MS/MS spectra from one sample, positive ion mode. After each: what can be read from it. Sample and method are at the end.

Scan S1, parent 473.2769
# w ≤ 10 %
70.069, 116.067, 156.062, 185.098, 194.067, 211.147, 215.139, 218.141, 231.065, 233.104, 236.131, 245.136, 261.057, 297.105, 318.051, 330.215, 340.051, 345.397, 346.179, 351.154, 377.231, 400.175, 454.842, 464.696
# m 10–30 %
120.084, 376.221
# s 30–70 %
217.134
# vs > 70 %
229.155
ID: C25H37N4O5+; most likely C25H36N4O5 as [M+H]+. No structure assigned. Class: Polypeptides. A better scan would help confirm this. Estimated probability 0.91. Eluted at 2.8 min.
Possible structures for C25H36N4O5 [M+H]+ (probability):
  0.17 CCC(C)C(NC(=O)C1CCCN1C(=O)C(Cc1ccccc1)NC(=O)C1CCCN1)C(=O)O (in silico)
  0.03 CC(C)CC(NC(=O)C1CCCN1C(=O)C(Cc1ccccc1)NC(=O)C1CCCN1)C(=O)O (in silico)
  0.80 other
Peaks:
  185.098 C13H13O+
  211.147 C16H19+
  215.139 C10H19N2O3+
  217.134 C13H17N2O+
  229.155 C11H21N2O3+
  233.104 C11H13N4O2+
  245.136 C12H21O5+
  376.221 C20H30N3O4+

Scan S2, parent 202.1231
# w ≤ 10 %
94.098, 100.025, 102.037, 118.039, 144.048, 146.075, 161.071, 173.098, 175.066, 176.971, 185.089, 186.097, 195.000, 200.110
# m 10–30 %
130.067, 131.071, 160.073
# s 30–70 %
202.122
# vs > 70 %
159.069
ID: C13H16NO+; most likely C13H15NO as [M+H]+. No structure assigned. Estimated probability 0.82. Eluted at 2.8 min.
Possible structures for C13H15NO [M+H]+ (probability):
  0.43 2-butyl-1H-quinolin-4-one, CCCCc1cc(=O)c2ccccc2[nH]1
  0.03 2-(2-methylpropyl)-1H-quinolin-4-one, CC(C)Cc1cc(=O)c2ccccc2[nH]1
  0.54 other
Peaks:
  173.098 C12H13O+
  202.122 precursor

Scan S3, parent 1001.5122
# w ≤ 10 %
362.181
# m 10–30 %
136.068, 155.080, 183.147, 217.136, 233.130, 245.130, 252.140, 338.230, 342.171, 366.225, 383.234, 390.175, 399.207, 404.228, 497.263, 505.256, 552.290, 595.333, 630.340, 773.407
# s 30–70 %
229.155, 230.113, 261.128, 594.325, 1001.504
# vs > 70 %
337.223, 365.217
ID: Best ion formula, uncertain: C50H69N10O12+. Estimated probability 0.59. Eluted at 2.8 min.
Possible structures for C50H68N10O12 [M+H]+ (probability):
  0.20 CCC(C)C(NC(=O)C1CCCN1C(=O)CNC(=O)C1CCCN1C(=O)C(Cc1ccccc1)NC(=O)C1CCCN1C(=O)C(N)Cc1ccc(O)cc1)C(=O)N1CCCC1C(=O)NC(CC(N)=O)C(=O)O
  0.80 other
Peaks:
  217.136 C13H17N2O+
  1001.504 precursor

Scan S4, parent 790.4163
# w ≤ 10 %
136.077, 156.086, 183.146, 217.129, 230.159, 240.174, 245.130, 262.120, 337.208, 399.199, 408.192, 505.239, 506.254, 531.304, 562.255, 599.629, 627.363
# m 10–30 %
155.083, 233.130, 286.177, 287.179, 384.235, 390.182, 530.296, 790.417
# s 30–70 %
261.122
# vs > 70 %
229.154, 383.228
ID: [M+H]+ of C41H55N7O9; probably CCC(C)C(NC(=O)C1CCCN1C(=O)CNC(=O)C1CCCN1C(=O)C(Cc1ccccc1)NC(=O)C1CCCN1C(=O)C(N)Cc1ccc(O)cc1)C(=O)O or a near isomer. Estimated probability 0.70. Eluted at 3.0 min.
Possible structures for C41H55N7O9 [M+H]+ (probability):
  0.70 CCC(C)C(NC(=O)C1CCCN1C(=O)CNC(=O)C1CCCN1C(=O)C(Cc1ccccc1)NC(=O)C1CCCN1C(=O)C(N)Cc1ccc(O)cc1)C(=O)O
  0.30 other
Peaks:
  136.077 C8H10NO+
  155.083 C7H11N2O2+
  217.129 C8H17N4O3+
  229.154 C11H21N2O3+
  240.174 C17H22N+
  790.417 precursor

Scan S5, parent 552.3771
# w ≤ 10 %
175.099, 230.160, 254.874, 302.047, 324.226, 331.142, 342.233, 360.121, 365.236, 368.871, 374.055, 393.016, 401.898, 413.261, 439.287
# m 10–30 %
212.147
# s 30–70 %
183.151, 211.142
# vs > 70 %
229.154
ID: C28H50N5O6+; most likely C28H49N5O6 as [M+H]+. No structure assigned. Estimated probability 0.77. Eluted at 3.1 min.
Possible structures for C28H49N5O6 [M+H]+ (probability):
  0.15 CC(C)CC(N)C(=O)N1CCCC1C(=O)NC(CC(C)C)C(=O)N1CCCC1C(=O)NC(CC(C)C)C(=O)O
  0.03 CCC(C)C(N)C(=O)N1CCCC1C(=O)NC(C(=O)N1CCCC1C(=O)NC(C(=O)O)C(C)CC)C(C)CC (in silico)
  0.82 other
Peaks:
  183.151 C10H19N2O+
  229.154 C11H21N2O3+
  230.160 C9H20N5O2+
  342.233 C12H32N5O6+
  413.261 C21H37N2O6+
  439.287 C22H39N4O5+

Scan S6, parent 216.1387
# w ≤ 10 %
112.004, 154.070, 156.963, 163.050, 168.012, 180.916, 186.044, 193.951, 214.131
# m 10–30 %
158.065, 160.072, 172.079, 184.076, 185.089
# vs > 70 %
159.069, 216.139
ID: Best ion formula, uncertain: C14H18NO+. A better scan would help confirm this. Estimated probability 0.60. Eluted at 3.2 min.
Possible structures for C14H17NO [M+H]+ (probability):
  0.30 Pseudane V, CCCCCc1cc(=O)c2ccccc2[nH]1
  0.05 2-isopentylquinoline-4-one, CC(C)CCc1cc(=O)c2ccccc2[nH]1
  0.65 other

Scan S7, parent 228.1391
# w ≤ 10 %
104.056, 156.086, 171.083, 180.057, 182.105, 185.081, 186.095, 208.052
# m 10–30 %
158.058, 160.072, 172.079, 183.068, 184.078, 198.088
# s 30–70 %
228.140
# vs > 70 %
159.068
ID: C15H18NO+; most likely C15H17NO as [M+H]+. No structure assigned. Estimated probability 0.85. Eluted at 3.4 min.
Possible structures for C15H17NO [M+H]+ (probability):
  0.11 2-[(E)-3-methylpent-2-enyl]-1H-quinolin-4-one, CCC(C)=CCc1cc(=O)c2ccccc2[nH]1
  0.89 other
Peaks:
  158.058 C10H8NO+
  184.078 C12H10NO+
  228.140 precursor

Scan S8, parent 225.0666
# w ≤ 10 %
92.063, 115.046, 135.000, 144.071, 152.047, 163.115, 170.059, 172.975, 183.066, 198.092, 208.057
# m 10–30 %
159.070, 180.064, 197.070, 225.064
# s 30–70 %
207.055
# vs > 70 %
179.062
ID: [M+H]+ of C13H8N2O2, probably phenazine-1-carboxylic acid, O=C(O)c1cccc2nc3ccccc3nc12. A better scan would help confirm this. Estimated probability 0.86. Eluted at 3.4 min.
Possible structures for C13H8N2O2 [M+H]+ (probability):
  0.86 phenazine-1-carboxylic acid, O=C(O)c1cccc2nc3ccccc3nc12
  0.14 other
Peaks:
  170.059 C11H8NO+
  179.062 C12H7N2+
  197.070 C12H9N2O+
  207.055 C13H7N2O+
  225.064 precursor

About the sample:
Organism: Pseudomonas aeruginosa
Mass spectrometer: microTOF LC
Preparation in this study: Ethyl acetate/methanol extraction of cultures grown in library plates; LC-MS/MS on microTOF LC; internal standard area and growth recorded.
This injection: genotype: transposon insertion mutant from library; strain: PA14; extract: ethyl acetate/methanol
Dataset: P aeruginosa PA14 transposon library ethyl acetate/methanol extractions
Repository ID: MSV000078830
